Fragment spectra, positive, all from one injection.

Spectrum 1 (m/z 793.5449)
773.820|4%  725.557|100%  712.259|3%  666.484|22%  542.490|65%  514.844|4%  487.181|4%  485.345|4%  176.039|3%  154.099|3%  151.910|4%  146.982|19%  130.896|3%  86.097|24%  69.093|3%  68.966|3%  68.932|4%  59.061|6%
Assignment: Low-mass fragments fit 86.097 C5H12N+, 59.061 C2H7N2+. CE 30.

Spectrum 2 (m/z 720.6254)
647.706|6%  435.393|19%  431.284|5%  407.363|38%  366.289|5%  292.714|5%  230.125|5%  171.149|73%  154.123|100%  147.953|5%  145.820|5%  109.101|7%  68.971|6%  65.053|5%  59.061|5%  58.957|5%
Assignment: Low-mass fragments fit 109.101 C8H13+, 59.061 C2H7N2+. CE 30.

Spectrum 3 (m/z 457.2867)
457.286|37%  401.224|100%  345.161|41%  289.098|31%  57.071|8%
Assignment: C28H42O3P+; most likely C28H41O3P as [M+H]+. No structure assigned. CE 30.

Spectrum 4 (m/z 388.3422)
259.192|33% [C14H27O4+ loss of C8H19N]  235.852|28%  209.206|43%  147.065|100% [C6H11O4+]  140.083|26%  129.055|57% [C6H9O3+]  127.017|25%  111.044|44% [C6H7O2+]  101.060|69% [C5H9O2+]  83.080|21%  59.061|34%
Assignment: [M+NH4]+ of C22H42O4; best candidate, uncertain: Di(2-ethylhexyl) adipate, CCCCC(CC)COC(=O)CCCCC(=O)OCC(CC)CCCC. CE 30.
Possible structures for C22H42O4 [M+NH4]+ (probability): Di(2-ethylhexyl) adipate, CCCCC(CC)COC(=O)CCCCC(=O)OCC(CC)CCCC (56%); Dioctyl adipate, CCCCCCCCOC(=O)CCCCC(=O)OCCCCCCCC (21%); not listed (23%)

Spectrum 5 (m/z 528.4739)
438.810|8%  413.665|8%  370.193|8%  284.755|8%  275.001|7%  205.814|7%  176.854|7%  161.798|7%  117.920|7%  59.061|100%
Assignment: Low-mass fragments fit 59.061 C2H7N2+. Formula candidates: C30H62N3O4+, score 0.11. CE 30.

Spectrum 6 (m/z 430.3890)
413.952|4%  407.384|4%  403.196|4%  379.041|4%  354.834|4%  209.202|6%  108.950|5%  88.112|4%  67.935|3%  60.081|100% [C3H10N+]  59.061|16%  50.046|3%
Assignment: Best ion formula, uncertain: C25H52NO4+. CE 30.

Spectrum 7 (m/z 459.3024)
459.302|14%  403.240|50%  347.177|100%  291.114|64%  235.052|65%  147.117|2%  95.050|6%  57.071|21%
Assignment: C28H44O3P+; most likely C28H43O3P as [M+H]+. No structure assigned. CE 30.

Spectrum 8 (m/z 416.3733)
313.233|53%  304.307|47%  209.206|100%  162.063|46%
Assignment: Best ion formula, uncertain: C24H50NO4+. Some main peaks are unassigned, so the spectrum may be mixed. CE 30.

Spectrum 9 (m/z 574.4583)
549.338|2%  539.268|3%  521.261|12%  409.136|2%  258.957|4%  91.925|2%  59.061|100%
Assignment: Low-mass fragments fit 59.061 C2H7N2+. Formula candidates: C34H60N3O4+, score 0.26. CE 30.

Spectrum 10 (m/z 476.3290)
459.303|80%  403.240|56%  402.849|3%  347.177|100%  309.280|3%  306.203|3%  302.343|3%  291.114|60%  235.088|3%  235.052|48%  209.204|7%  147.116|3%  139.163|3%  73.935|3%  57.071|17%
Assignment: Best ion formula, uncertain: C28H47NO3P+. CE 30.

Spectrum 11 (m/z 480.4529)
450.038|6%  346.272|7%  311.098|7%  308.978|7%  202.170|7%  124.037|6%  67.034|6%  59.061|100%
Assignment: Low-mass fragments fit 59.061 C2H7N2+. Formula candidates: C29H58N3O2+, score 0.08. CE 30.

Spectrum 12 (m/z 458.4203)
424.064|5%  422.781|6%  402.720|6%  389.158|4%  358.370|4% [C22H48NO2+ loss of C5H8O2]  295.916|4%  209.204|7%  134.900|6%  88.113|100% [C5H14N+]  88.076|6% [C4H10NO+]  82.033|4%  71.086|7% [C5H11+]  64.058|4%  59.061|7%  58.895|4%  58.893|4%
Assignment: Best ion formula, uncertain: C27H56NO4+. CE 30.

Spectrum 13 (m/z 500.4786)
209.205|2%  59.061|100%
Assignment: Low-mass fragments fit 59.061 C2H7N2+. Formula candidates: C29H62N3O3+, score 0.14. CE 30.

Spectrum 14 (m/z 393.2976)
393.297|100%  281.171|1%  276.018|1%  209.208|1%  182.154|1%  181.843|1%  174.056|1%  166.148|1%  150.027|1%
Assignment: Best ion formula, uncertain: C22H42NaO4+. This ion alone may not settle the call. CE 30.

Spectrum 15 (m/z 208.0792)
208.079|56% [precursor]  191.143|3%  173.132|4%  152.017|100% [C7H6NOS+ loss of C4H8]  142.149|2%  121.970|2%  104.075|2%  100.910|2%  81.070|4%  57.071|8% [C4H9+ loss of C7H5NOS]
Assignment: [M+H]+ of C11H13NOS; best candidate, uncertain: 2-Butyl-1-2-benzisothiazolin-3-one, CCCCn1sc2ccccc2c1=O. CE 30.
Possible structures for C11H13NOS [M+H]+ (probability): 2-Butyl-1-2-benzisothiazolin-3-one, CCCCn1sc2ccccc2c1=O (66%); 2-(2-methylpropyl)-1,2-benzothiazol-3-one, CC(C)Cn1sc2ccccc2c1=O (4%); not listed (30%)
